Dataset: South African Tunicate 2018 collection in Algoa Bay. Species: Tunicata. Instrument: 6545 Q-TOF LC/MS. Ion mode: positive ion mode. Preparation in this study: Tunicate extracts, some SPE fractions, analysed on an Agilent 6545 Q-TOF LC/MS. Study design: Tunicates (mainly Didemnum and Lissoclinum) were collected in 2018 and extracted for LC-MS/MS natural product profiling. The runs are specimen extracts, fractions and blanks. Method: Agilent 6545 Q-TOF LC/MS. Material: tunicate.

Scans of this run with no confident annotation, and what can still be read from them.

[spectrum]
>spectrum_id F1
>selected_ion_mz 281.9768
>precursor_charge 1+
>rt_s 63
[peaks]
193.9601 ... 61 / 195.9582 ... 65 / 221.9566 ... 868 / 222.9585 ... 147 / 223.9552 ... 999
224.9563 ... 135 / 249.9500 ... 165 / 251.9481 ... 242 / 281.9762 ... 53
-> Likely inorganic or metal-containing ion.

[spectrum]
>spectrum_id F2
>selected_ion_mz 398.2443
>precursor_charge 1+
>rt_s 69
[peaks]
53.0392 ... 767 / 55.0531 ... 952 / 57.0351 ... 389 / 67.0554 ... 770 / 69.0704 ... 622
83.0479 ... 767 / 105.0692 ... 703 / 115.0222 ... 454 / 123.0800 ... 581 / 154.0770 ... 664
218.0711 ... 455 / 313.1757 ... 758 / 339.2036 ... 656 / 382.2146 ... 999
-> Ion formula probably C23H32N3O3+.

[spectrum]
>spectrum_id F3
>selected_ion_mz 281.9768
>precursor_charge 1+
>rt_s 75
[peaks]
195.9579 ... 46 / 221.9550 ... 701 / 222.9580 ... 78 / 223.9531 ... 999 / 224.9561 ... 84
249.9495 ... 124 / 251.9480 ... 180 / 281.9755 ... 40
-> Likely inorganic or metal-containing ion.

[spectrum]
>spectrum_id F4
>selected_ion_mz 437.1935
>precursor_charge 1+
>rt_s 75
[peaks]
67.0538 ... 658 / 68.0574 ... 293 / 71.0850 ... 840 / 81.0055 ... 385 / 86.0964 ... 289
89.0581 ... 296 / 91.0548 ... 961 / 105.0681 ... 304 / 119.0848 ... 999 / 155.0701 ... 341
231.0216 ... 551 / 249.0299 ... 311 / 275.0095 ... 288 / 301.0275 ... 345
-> By mass alone: 119.0848 C9H11+, 91.0548 C7H7+, 86.0964 C5H12N+, 71.0850 C5H11+, 67.0538 C5H7+. Possible markers: 91.0548 (benzyl or tropylium), 86.0964 (leucine or isoleucine immonium).

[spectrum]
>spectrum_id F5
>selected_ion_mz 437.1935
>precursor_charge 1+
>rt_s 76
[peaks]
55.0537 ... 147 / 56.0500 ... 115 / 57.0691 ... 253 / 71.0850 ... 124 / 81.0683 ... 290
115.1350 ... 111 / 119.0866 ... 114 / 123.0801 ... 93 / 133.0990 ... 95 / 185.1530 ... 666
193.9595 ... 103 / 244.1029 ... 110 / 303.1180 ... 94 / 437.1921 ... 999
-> Ion formula probably C24H30NaO6+.
Annotated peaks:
- 437.1921: precursor
- 185.1530: C11H21O2+
- 123.0801: C8H11O+
- 71.0850: C5H11+
- 57.0691: C4H9+
- 55.0537: C4H7+

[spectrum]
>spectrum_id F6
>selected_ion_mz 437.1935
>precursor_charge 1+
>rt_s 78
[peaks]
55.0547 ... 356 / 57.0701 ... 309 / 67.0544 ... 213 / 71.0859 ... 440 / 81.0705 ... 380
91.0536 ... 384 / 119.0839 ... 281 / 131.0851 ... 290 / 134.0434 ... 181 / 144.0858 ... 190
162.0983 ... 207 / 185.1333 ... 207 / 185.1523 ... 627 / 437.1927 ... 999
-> Ion formula probably C24H30NaO6+.
Annotated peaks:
- 437.1927: precursor
- 185.1333: C14H17+
- 131.0851: C10H11+
- 91.0536: C7H7+
- 81.0705: C6H9+
- 71.0859: C5H11+
- 67.0544: C5H7+
- 57.0701: C4H9+
- 55.0547: C4H7+

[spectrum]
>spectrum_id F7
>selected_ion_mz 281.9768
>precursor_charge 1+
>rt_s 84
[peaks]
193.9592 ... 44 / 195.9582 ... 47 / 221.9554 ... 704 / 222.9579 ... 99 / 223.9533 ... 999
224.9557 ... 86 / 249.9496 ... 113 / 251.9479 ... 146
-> Likely inorganic or metal-containing ion.

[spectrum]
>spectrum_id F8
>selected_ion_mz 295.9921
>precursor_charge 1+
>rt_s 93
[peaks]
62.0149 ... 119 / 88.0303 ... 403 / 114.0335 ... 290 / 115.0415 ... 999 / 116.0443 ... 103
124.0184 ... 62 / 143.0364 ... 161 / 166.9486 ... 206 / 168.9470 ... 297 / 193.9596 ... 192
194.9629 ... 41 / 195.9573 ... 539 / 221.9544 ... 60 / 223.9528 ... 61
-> Ion formula probably C12H11BrNO3+.
Annotated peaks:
- 221.9544: C9H5BrNO+ (loss of C3H6O2)
- 193.9596: C8H5BrN+
- 166.9486: C7H4Br+
- 143.0364: C9H5NO+•
- 115.0415: C8H5N+•
- 88.0303: C7H4+•

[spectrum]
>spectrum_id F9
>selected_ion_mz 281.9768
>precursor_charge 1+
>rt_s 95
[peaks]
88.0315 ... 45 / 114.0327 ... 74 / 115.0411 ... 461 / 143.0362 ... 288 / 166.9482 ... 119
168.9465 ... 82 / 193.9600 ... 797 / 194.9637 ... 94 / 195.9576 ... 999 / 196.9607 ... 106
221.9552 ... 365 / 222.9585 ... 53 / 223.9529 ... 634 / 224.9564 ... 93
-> Likely inorganic or metal-containing ion.

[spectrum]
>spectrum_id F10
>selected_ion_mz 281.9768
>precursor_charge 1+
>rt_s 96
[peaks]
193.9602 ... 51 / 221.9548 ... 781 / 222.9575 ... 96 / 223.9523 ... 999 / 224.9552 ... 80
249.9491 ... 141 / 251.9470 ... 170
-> Likely inorganic or metal-containing ion.

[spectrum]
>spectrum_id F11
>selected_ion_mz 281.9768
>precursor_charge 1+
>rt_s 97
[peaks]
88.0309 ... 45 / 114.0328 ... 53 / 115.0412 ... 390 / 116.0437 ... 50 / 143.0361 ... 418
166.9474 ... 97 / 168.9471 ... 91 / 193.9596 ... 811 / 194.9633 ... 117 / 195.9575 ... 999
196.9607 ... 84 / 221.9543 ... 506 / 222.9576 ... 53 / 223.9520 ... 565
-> Likely inorganic or metal-containing ion.

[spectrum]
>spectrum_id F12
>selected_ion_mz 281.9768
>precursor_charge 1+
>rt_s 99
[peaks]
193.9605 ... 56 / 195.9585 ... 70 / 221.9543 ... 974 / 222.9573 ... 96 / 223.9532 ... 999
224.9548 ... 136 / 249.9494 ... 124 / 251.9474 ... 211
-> Likely inorganic or metal-containing ion.

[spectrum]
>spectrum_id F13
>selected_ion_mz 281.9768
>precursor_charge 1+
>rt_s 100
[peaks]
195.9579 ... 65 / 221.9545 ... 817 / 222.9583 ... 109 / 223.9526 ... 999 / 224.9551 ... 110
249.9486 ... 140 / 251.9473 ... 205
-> Likely inorganic or metal-containing ion.

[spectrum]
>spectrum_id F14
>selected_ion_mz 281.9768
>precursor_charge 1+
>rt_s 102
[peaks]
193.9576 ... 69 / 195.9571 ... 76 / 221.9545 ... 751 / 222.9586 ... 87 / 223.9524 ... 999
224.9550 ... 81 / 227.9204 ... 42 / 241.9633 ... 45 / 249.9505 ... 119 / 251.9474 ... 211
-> Likely inorganic or metal-containing ion.

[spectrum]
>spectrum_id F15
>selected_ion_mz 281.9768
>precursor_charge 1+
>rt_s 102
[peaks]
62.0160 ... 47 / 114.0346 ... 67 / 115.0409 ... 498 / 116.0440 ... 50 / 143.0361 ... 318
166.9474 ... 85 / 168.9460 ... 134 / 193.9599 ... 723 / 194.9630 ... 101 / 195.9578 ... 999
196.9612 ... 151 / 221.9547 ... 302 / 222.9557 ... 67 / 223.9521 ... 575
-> Likely inorganic or metal-containing ion.

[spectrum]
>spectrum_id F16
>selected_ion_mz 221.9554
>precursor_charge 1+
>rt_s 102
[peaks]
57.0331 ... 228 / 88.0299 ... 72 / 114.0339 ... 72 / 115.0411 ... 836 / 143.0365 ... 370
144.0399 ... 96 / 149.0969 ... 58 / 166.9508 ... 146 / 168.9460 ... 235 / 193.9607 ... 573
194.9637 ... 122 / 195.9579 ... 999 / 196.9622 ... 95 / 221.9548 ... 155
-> Ion formula probably C9H5BrNO+.
Annotated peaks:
- 221.9548: precursor
- 193.9607: C8H5BrN+ (loss of CO)
- 143.0365: C9H5NO+•
- 115.0411: C8H5N+•

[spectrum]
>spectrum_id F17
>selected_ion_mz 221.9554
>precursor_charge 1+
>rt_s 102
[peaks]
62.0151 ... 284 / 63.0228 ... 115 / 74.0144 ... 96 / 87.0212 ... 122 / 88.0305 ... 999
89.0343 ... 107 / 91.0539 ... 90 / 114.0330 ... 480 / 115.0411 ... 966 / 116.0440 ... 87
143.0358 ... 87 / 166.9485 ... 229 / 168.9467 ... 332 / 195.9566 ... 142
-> Likely formula C9H4BrNO ([M+H]+, ion C9H5BrNO+).
Annotated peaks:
- 166.9485: C7H4Br+ (loss of C2HNO)
- 115.0411: C8H5N+•
- 88.0305: C7H4+•
- 63.0228: C5H3+

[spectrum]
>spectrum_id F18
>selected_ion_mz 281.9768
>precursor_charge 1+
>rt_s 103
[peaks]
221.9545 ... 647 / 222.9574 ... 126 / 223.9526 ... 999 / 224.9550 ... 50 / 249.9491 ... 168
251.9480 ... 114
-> Likely inorganic or metal-containing ion.

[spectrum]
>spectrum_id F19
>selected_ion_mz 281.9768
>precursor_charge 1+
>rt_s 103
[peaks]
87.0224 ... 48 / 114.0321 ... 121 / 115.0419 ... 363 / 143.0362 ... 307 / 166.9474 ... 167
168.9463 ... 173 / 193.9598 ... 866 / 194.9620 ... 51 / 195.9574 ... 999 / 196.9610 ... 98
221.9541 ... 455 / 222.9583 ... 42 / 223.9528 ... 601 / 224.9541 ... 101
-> Likely inorganic or metal-containing ion.

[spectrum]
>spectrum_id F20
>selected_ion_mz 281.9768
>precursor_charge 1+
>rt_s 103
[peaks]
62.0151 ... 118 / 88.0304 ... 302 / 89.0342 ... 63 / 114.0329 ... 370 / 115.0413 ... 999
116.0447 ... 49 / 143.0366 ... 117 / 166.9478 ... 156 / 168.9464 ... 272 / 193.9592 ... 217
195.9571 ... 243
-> Ion formula probably C11H9BrNO3+.
Annotated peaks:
- 193.9592: C8H5BrN+ (loss of C3H4O3)
- 143.0366: C9H5NO+•
- 115.0413: C8H5N+•
- 88.0304: C7H4+•

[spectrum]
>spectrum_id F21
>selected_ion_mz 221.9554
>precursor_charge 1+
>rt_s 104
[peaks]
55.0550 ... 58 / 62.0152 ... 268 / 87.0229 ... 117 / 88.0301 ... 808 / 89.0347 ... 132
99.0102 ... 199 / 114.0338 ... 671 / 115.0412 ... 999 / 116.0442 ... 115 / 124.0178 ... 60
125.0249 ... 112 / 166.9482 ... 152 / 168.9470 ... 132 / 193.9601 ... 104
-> Likely formula C9H4BrNO ([M+H]+, ion C9H5BrNO+).
Annotated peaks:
- 193.9601: C8H5BrN+ (loss of CO)
- 166.9482: C7H4Br+ (loss of C2HNO)
- 115.0412: C8H5N+•
- 88.0301: C7H4+•

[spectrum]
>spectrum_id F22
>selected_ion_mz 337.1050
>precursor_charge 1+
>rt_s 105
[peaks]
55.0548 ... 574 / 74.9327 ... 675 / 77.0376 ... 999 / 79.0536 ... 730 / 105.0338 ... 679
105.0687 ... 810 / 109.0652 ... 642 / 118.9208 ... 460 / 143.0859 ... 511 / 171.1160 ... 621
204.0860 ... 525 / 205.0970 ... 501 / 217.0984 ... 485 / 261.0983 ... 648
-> Ion formula probably C18H18NaO5+.
Annotated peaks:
- 171.1160: C13H15+
- 143.0859: C11H11+
- 109.0652: C7H9O+
- 105.0338: C7H5O+
- 79.0536: C6H7+
- 77.0376: C6H5+
- 55.0548: C4H7+

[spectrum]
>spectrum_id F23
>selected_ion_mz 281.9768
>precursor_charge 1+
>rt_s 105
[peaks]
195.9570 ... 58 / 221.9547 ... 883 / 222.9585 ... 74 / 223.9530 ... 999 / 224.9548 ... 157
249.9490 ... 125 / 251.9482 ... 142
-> Likely inorganic or metal-containing ion.

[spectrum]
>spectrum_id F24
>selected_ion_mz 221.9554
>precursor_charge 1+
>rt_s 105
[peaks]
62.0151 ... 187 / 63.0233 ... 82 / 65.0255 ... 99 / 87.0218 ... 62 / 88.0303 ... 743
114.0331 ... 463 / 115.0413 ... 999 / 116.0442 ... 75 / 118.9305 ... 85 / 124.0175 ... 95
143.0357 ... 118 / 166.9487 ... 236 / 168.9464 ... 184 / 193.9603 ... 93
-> Ion formula probably C9H5BrNO+.
Annotated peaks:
- 193.9603: C8H5BrN+ (loss of CO)
- 166.9487: C7H4Br+ (loss of C2HNO)
- 143.0357: C9H5NO+•
- 115.0413: C8H5N+•
- 88.0303: C7H4+•
- 63.0233: C5H3+

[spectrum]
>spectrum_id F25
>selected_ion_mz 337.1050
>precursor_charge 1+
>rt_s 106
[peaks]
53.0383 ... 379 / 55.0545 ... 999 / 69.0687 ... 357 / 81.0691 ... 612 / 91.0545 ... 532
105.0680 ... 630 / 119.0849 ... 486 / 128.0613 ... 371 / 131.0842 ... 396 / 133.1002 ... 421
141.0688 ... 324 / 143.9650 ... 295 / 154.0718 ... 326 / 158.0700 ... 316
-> Ion formula probably C18H18NaO5+. A better scan would help confirm this.
Annotated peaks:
- 158.0700: C9H11NaO+•
- 141.0688: C11H9+
- 133.1002: C10H13+
- 128.0613: C10H8+•
- 119.0849: C9H11+
- 91.0545: C7H7+
- 81.0691: C6H9+
- 55.0545: C4H7+
- 53.0383: C4H5+

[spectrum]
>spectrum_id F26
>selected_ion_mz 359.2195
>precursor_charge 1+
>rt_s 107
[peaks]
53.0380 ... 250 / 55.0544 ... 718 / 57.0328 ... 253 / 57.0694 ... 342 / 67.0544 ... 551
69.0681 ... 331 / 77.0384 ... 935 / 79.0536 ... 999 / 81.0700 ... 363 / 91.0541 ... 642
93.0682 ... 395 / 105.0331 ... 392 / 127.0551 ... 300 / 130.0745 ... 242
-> Likely formula C20H32O4 ([M+Na]+, ion C20H32NaO4+).
Annotated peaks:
- 127.0551: C10H7+
- 105.0331: C7H5O+
- 91.0541: C7H7+
- 81.0700: C6H9+
- 79.0536: C6H7+
- 77.0384: C6H5+
- 67.0544: C5H7+
- 57.0694: C4H9+
- 57.0328: C3H5O+
- 55.0544: C4H7+
- 53.0380: C4H5+

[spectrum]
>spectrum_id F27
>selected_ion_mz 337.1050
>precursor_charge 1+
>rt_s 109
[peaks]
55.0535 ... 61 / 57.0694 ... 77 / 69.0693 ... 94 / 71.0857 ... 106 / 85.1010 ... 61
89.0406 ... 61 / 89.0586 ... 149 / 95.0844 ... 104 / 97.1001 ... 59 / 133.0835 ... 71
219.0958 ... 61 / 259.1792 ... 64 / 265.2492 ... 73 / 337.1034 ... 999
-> Ion formula probably C18H18NaO5+. A better scan would help confirm this.

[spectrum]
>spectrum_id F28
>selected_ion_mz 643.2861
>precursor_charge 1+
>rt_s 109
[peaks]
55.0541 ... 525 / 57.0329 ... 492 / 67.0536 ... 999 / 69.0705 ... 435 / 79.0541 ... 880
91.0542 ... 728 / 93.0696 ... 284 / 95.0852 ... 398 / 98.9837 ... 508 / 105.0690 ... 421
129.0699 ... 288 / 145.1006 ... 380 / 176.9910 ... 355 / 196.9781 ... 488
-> By mass alone: 145.1006 C11H13+, 129.0699 C10H9+, 105.0690 C8H9+, 95.0852 C7H11+, 93.0696 C7H9+, 91.0542 C7H7+, 79.0541 C6H7+, 69.0705 C5H9+, 67.0536 C5H7+, 57.0329 C3H5O+, 55.0541 C4H7+. Possible markers: 91.0542 (benzyl or tropylium).

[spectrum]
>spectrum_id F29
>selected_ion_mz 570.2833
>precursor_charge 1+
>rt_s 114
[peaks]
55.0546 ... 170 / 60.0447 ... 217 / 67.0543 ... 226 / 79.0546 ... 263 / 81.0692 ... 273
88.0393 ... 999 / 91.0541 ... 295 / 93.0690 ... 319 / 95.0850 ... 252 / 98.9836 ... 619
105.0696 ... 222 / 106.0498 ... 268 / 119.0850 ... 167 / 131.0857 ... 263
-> A weak lead: LPS 22:6, C28H44NO9P, [M+H]+.
Annotated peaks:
- 131.0857: C10H11+
- 119.0850: C9H11+
- 106.0498: C3H8NO3+
- 105.0696: C8H9+
- 98.9836: H4O4P+
- 95.0850: C7H11+
- 93.0690: C7H9+
- 91.0541: C7H7+
- 88.0393: C3H6NO2+
- 81.0692: C6H9+
- 79.0546: C6H7+
- 67.0543: C5H7+
- 60.0447: C2H6NO+
- 55.0546: C4H7+
